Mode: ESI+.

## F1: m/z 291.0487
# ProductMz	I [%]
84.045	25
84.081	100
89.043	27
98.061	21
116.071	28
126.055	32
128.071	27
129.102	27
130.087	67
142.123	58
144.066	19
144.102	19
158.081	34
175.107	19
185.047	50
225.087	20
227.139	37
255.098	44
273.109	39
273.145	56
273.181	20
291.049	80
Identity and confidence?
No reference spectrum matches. Formula: undetermined. Small ions: 144.066 C6H10NO3+, 130.087 C6H12NO2+, 128.071 C6H10NO2+, 126.055 C6H8NO2+, 116.071 C5H10NO2+, 98.061 C5H8NO+, 84.081 C5H10N+, 84.045 C4H6NO+. It comes off at 0.4 min.

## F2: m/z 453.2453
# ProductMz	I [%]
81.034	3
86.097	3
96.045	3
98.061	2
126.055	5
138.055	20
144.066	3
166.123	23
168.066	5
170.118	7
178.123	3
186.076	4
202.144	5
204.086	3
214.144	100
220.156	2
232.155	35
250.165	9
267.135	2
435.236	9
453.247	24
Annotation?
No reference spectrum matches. Formula candidates: C19H37N2O10+, score 0.65. The first would be C19H36N2O10 as [M+H]+. Under C19H37N2O10+: main product ions: 435.236 C19H35N2O9+, 250.165 C11H24NO5+, 232.155 C11H22NO4+, 214.144 C11H20NO3+, 202.144 C10H20NO3+, 170.118 C9H16NO2+, 168.066 C8H10NO3+, 166.123 C10H16NO+, 138.055 C7H8NO2+, 126.055 C6H8NO2+. It comes off at 0.8 min.

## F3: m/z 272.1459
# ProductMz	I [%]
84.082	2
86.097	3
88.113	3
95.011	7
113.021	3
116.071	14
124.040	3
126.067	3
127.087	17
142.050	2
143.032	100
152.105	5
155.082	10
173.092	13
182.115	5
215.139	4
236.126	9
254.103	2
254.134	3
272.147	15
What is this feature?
Tentatively CCCC(C)NC(C=O)C(O)C(O)C(O)CO or a related isomer (C11H23NO5, [M+Na]+). Confidence 0.55. It comes off at 0.6 min.
Annotated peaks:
272.147 = C11H23NNaO5+ precursor
182.115 = C8H17NNaO2+ (C3H6O3 lost)
152.105 = C7H15NNaO+
143.032 = C4H8NaO4+
116.071 = C5H10NO2+
95.011 = C3H4NaO2+
Possible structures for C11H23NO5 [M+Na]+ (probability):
CCCC(C)NC(C=O)C(O)C(O)C(O)CO (0.46)
3,4,5,6-tetrahydroxy-2-(pentylamino)hexanal, CCCCCNC(C=O)C(O)C(O)C(O)CO (0.21)
not listed (0.33)

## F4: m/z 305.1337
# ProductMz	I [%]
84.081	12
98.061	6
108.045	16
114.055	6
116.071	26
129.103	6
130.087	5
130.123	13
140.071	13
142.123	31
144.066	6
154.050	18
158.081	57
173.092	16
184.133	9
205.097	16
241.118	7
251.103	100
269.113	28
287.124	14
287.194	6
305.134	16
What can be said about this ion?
Ion formula probably C12H21N2O7+. Confidence 0.65. It comes off at 0.4 min.
Annotated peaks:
305.134 = C12H21N2O7+ precursor
287.124 = C12H19N2O6+ (H2O lost)
269.113 = C12H17N2O5+ (2 H2O lost)
251.103 = C12H15N2O4+ (3 H2O lost)
241.118 = C11H17N2O4+ (CH2O2 + H2O lost)
205.097 = C11H13N2O2+
184.133 = C10H18NO2+
173.092 = C7H13N2O3+
158.081 = C7H12NO3+
154.050 = C7H8NO3+
144.066 = C6H10NO3+
142.123 = C8H16NO+
140.071 = C7H10NO2+
130.123 = C7H16NO+
130.087 = C6H12NO2+
129.103 = C6H13N2O+
116.071 = C5H10NO2+
114.055 = C5H8NO2+
108.045 = C6H6NO+
98.061 = C5H8NO+
84.081 = C5H10N+

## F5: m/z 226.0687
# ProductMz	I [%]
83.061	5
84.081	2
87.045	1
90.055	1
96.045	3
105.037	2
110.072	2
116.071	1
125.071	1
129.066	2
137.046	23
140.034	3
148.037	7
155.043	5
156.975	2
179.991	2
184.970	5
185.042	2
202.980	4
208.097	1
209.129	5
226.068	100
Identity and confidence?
Composition C8H13NNaO5+; not identified further. This ion alone may not settle the call. It comes off at 0.3 min.

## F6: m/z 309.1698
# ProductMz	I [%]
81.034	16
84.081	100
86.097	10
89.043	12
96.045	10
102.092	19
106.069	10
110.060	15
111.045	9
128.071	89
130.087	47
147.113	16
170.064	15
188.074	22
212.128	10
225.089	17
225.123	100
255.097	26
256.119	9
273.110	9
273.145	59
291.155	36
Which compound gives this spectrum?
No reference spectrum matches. Formula: undetermined. Small ions: 147.113 C6H15N2O2+, 130.087 C6H12NO2+, 128.071 C6H10NO2+, 111.045 C6H7O2+, 110.060 C6H8NO+, 102.092 C5H12NO+, 96.045 C5H6NO+, 86.097 C5H12N+, 84.081 C5H10N+, 81.034 C5H5O+. It comes off at 0.3 min.

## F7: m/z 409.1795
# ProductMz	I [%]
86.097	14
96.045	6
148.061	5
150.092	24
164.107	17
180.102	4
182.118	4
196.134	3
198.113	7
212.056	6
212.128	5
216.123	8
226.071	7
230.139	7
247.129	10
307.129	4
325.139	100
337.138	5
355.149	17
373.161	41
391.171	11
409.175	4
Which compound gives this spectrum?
C16H29N2O10+; most likely C16H28N2O10 as [M+H]+. No structure assigned. Confidence 0.87. It comes off at 0.4 min.
Annotated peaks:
391.171 = C16H27N2O9+ (H2O lost)
373.161 = C16H25N2O8+ (2 H2O lost)
325.139 = C15H21N2O6+ (CH8O4 lost)
307.129 = C15H19N2O5+
247.129 = C10H19N2O5+
230.139 = C11H20NO4+
216.123 = C10H18NO4+
212.128 = C11H18NO3+
212.056 = C9H10NO5+
198.113 = C10H16NO3+
182.118 = C10H16NO2+
164.107 = C10H14NO+
150.092 = C9H12NO+
148.061 = C5H10NO4+
96.045 = C5H6NO+
86.097 = C5H12N+
Possible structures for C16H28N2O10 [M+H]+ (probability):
N-(1-deoxyfructos-1-yl)-isoleucyl-aspartate, CCC(C)C(NCC1(O)OCC(O)C(O)C1O)C(=O)NC(CC(=O)O)C(=O)O (0.35)
N-(1-deoxyfructos-1-yl)-valyl-glutamate, CC(C)C(NCC1(O)OCC(O)C(O)C1O)C(=O)NC(CCC(=O)O)C(=O)O (0.05)
CC(C)CC(NCC(=O)C(O)C(O)C(O)CO)C(=O)NC(CC(=O)O)C(=O)O (in silico) (0.04)
not listed (0.56)

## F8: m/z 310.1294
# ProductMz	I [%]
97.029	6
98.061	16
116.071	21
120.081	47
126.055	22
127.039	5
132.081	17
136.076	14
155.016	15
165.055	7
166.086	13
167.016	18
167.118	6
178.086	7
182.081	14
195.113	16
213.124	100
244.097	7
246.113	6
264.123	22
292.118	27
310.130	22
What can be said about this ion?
Ion formula probably C15H20NO6+. Confidence 0.80. It comes off at 0.8 min.
Annotated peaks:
310.130 = C15H20NO6+ precursor
292.118 = C15H18NO5+ (H2O lost)
264.123 = C14H18NO4+ (CH2O2 lost)
246.113 = C14H16NO3+ (CH2O2 + H2O lost)
244.097 = C14H14NO3+ (CH6O3 lost)
182.081 = C9H12NO3+
178.086 = C10H12NO2+
166.086 = C9H12NO2+
165.055 = C9H9O3+
136.076 = C8H10NO+
132.081 = C9H10N+
127.039 = C6H7O3+
126.055 = C6H8NO2+
120.081 = C8H10N+
116.071 = C5H10NO2+
98.061 = C5H8NO+
97.029 = C5H5O2+

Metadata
Source: Mus musculus
Mass spectrometer: Q Exactive
Study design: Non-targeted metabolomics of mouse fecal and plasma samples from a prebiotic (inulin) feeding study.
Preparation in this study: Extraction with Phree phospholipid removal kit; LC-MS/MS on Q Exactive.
Run details: material: feces; treatment: inulin prebiotic; extract: Phree phospholipid removal kit
Study: Plasma and Fecal Samples
Tags: metabolomics, plasma
